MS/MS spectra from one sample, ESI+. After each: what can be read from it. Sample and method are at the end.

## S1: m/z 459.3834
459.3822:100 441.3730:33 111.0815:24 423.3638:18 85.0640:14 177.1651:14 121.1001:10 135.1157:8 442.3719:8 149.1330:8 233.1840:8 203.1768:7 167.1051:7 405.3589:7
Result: The ion is C30H51O3+. It comes off at 621 s.

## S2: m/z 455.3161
205.1221:100[C13H17O2+] 165.0912:40[C10H13O2+] 437.3429:23 206.1235:11 133.0998:11 109.1022:10 95.0836:9 201.1635:9[C15H21+] 107.0875:9 205.1561:9 135.1168:8 421.3091:8 147.1175:8 149.1328:8
Result: Best ion formula, uncertain: C29H43O4+. It comes off at 622 s.
Structure candidates for C29H42O4 [M+H]+, most likely first: 13'-carboxy-alpha-tocotrienol, CC(=CCCC(C)=CCCC1(C)CCc2c(C)c(O)c(C)c(C)c2O1)CCC=C(C)C(=O)O (0.37); Antcin A, C=C(CCC(C)C1CCC2C3=C(C(=O)CC21C)C1(C)CCC(=O)C(C)C1CC3)C(C)C(=O)O (0.20); not listed (0.43)

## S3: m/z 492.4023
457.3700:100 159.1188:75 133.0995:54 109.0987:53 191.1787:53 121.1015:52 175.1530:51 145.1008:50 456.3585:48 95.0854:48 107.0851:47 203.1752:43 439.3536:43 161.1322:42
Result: The ion is C30H54NO4+. A better scan would help confirm this. It comes off at 623 s.

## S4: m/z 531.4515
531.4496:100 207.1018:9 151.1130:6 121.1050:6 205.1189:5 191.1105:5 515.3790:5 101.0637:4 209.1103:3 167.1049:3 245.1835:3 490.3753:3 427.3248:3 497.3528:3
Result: The ion is C33H59N2O3+. This ion alone may not settle the call. It comes off at 629 s.

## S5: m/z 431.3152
431.3150:100[C27H43O4+ precursor] 205.1928:10 137.1328:9[C10H17+] 414.3130:7[C27H42O3+•] 149.1321:6 153.0914:5[C9H13O2+] 151.0748:5[C9H11O2+] 95.0846:4[C7H11+] 135.1174:4 109.1006:4[C8H13+] 121.1005:3 397.3099:3 413.3602:3 177.0914:3[C11H13O2+]
Result: C27H43O4+; most likely C27H42O4 as [M+H]+. No structure assigned. It comes off at 630 s.

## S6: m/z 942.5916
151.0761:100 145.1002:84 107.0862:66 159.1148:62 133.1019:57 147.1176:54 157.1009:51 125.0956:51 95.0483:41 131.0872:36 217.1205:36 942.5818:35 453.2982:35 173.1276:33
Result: Small ions: 157.1009 C12H13+, 107.0862 C8H11+. Formula: undetermined. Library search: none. It comes off at 632 s.

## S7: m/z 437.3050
165.0901:100[C10H13O2+] 437.3057:31[C29H41O3+ precursor] 231.1347:17 161.1329:14 205.1217:14[C13H17O2+] 151.1104:14 145.1061:12 119.0878:11 173.1338:11 135.1157:10 133.1019:10 93.0688:9 419.3625:9 419.2838:9
Result: Best ion formula, uncertain: C29H41O3+. It comes off at 632 s.

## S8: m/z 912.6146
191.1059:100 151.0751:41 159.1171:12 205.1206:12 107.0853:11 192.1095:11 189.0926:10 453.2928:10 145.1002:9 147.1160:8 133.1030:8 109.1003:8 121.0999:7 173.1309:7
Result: Small ions: 107.0853 C8H11+. Formula: undetermined. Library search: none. It comes off at 634 s.

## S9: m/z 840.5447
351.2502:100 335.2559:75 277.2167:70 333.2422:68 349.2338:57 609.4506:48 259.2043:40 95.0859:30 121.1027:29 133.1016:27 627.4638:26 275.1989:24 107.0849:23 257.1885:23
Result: Small ions: 107.0849 C8H11+, 95.0859 C7H11+. Formula: undetermined. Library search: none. It comes off at 634 s.

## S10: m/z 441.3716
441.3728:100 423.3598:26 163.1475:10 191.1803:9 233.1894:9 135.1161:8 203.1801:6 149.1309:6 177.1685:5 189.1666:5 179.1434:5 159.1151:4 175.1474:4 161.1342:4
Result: The ion is C30H49O2+. It comes off at 635 s.

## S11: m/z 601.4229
221.1530:100[C14H21O2+] 167.1066:58[C10H15O2+] 165.0913:43[C10H13O2+] 583.4124:39[C40H55O3+ (loss of H2O)] 121.1008:38 145.1006:32[C11H13+] 119.0852:29[C9H11+] 157.1012:29[C12H13+] 133.1008:29 171.1154:28 159.1166:26 173.1322:26[C13H17+] 107.0850:26[C8H11+] 565.4034:26[C40H53O2+ (loss of 2 H2O)]
Result: Best ion formula, uncertain: C40H57O4+. It comes off at 636 s.

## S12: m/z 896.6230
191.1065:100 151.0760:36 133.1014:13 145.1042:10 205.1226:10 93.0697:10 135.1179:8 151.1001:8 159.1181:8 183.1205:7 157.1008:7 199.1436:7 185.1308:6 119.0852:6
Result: Small ions: 157.1008 C12H13+, 151.0760 C9H11O2+, 119.0852 C9H11+, 93.0697 C7H9+. Formula: undetermined. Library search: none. It comes off at 638 s.

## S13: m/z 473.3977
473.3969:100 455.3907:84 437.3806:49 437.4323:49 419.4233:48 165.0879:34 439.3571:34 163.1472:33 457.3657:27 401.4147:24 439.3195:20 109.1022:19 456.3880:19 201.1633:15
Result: The ion is C31H53O3+. It comes off at 640 s.

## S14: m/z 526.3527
151.0760:100[C9H11O2+] 257.1529:54[C17H21O2+] 191.1074:49[C12H15O2+] 475.3174:38 269.1534:31[C18H21O2+] 229.1224:24[C15H17O2+] 189.0925:23 205.1230:20[C13H17O2+] 135.1176:17 270.1629:16 159.1130:14 391.2607:14 121.0992:14 119.0856:14[C9H11+]
Result: Best ion formula, uncertain: C32H48NO5+. It comes off at 641 s.

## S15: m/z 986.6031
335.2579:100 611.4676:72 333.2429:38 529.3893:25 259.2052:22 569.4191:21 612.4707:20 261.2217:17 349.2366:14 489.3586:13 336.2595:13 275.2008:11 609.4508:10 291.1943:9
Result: Formula: undetermined. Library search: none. It comes off at 643 s.

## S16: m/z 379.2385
250.0865:100[C16H12NO2+] 232.0761:30 251.0897:14 233.0775:3
Result: [M+NH4]+ of C24H27NO2; best candidate, uncertain: Octocrylene, CCCCC(CC)COC(=O)C(C#N)=C(c1ccccc1)c1ccccc1. It comes off at 644 s.
Structure candidates for C24H27NO2 [M+NH4]+, most likely first: Octocrylene, CCCCC(CC)COC(=O)C(C#N)=C(c1ccccc1)c1ccccc1 (0.65); not listed (0.35)

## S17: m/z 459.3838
459.3832:100[C30H51O3+ precursor] 85.0654:38[C5H9O+] 441.3704:27 191.1059:17[C12H15O2+] 111.0804:11[C7H11O+] 440.3592:10 423.3631:6[C30H47O+ (loss of 2 H2O)] 333.2787:5[C22H37O2+] 137.1324:5[C10H17+] 442.3724:5 205.1958:4[C15H25+] 149.1312:4 151.0739:4 203.1767:3
Result: C30H51O3+; most likely C30H50O3 as [M+H]+. No structure assigned. It comes off at 644 s.

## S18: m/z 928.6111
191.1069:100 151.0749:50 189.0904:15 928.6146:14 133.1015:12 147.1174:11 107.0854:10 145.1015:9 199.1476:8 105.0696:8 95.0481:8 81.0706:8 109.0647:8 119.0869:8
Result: Small ions: 145.1015 C11H13+, 109.0647 C7H9O+, 107.0854 C8H11+, 105.0696 C8H9+. Formula: undetermined. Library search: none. It comes off at 645 s.

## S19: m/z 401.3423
401.3413:100[C27H45O2+ precursor] 85.0641:48[C5H9O+] 383.3334:38 109.1016:21[C8H13+] 149.1321:19 123.1163:17 121.1013:17 163.1454:15 135.1154:13 137.1328:12[C10H17+] 191.1425:12[C13H19O+] 177.1667:11 161.1312:11 95.0852:11[C7H11+]
Result: Best ion formula, uncertain: C27H45O2+. It comes off at 646 s.
Structure candidates for C27H44O2 [M+H]+, most likely first: alfacalcidol, C=C1C(=CC=C2CCCC3(C)C2CCC3C(C)CCCC(C)C)CC(O)CC1O (0.17); 20S-hydroxycholecalciferol, C=C1CCC(O)CC1=CC=C1CCCC2(C)C1CCC2C(C)(O)CCCC(C)C (0.04); not listed (0.79)

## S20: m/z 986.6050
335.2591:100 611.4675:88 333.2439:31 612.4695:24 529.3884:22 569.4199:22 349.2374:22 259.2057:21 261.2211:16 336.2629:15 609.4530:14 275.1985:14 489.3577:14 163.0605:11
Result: Formula: undetermined. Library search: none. It comes off at 647 s.

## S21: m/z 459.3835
459.3834:100[C30H51O3+ precursor] 85.0653:40[C5H9O+] 111.0805:10[C7H11O+] 441.3722:10[C30H49O2+ (loss of H2O)] 333.2801:6[C22H37O2+] 423.3602:5[C30H47O+ (loss of 2 H2O)] 205.1929:4 137.1311:3 191.1071:3[C12H15O2+] 143.1055:2 442.3726:2 149.1335:2 424.3669:2 217.1951:2
Result: C30H51O3+; most likely C30H50O3 as [M+H]+. No structure assigned. It comes off at 648 s.

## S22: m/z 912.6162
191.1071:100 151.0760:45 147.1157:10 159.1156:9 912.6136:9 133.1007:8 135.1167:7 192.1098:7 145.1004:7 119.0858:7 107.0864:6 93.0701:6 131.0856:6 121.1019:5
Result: Small ions: 151.0760 C9H11O2+, 145.1004 C11H13+, 131.0856 C10H11+, 119.0858 C9H11+, 93.0701 C7H9+. Formula: undetermined. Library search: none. It comes off at 649 s.

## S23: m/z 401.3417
401.3405:100[C27H45O2+ precursor] 85.0645:46[C5H9O+] 383.3301:41[C27H43O+ (loss of H2O)] 95.0854:19[C7H11+] 137.1324:17[C10H17+] 149.1327:17 109.1011:16[C8H13+] 135.1180:11 161.1305:11 159.1166:11 217.1955:11[C16H25+] 205.1956:10[C15H25+] 123.1171:10 111.0811:10[C7H11O+]
Result: C27H45O2+; most likely C27H44O2 as [M+H]+. No structure assigned. It comes off at 657 s.

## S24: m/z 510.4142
159.1017:100[C8H15O3+] 475.3744:36 107.0862:33[C8H11+] 275.2357:29[C19H31O+] 133.1013:28 95.0855:25[C7H11+] 109.1008:24[C8H13+] 149.1327:24 293.2494:23 137.1314:23 211.1673:22 123.1167:21 193.1587:21[C13H21O+] 81.0700:21[C6H9+]
Result: C30H56NO5+; most likely C30H52O5 as [M+NH4]+. No structure assigned. It comes off at 657 s.

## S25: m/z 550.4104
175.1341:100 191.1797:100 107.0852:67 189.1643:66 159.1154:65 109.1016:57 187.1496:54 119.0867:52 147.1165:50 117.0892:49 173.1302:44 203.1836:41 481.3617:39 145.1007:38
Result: C32H56NO6+; most likely C32H52O6 as [M+NH4]+. No structure assigned. It comes off at 658 s.

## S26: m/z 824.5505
335.2569:100[C21H35O3+] 489.3580:68[C30H49O5+] 609.4508:54 349.2369:50[C21H33O4+] 627.4595:39[C39H63O6+] 229.1440:29[C12H21O4+] 275.2015:21[C18H27O2+] 569.4186:18[C36H57O5+] 336.2612:16 610.4597:14[C39H62O5+•] 227.1267:14[C12H19O4+] 490.3611:13 373.1848:12[C18H29O8+] 628.4633:11
Result: Best ion formula, uncertain: C45H78NO12+. It comes off at 658 s.

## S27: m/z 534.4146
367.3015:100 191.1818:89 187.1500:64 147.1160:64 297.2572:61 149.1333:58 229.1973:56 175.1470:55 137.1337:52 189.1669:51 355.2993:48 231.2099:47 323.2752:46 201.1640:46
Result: Best ion formula, uncertain: C32H56NO5+. It comes off at 659 s.

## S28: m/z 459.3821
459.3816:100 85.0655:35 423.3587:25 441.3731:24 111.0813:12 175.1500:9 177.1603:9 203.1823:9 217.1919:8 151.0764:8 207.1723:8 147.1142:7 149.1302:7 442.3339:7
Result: The ion is C30H51O3+. It comes off at 660 s.

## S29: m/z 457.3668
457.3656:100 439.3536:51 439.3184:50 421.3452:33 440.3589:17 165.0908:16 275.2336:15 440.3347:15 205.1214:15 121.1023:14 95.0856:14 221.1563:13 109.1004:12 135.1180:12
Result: Best ion formula, uncertain: C30H49O3+. It comes off at 661 s.

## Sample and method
Source given for the study: eudicotyledons
MS platform: Maxis II q-TOF
Study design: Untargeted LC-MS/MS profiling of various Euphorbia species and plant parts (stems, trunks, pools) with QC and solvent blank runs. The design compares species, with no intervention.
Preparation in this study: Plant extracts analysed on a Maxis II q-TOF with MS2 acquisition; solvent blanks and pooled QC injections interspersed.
Title: Various plant parts
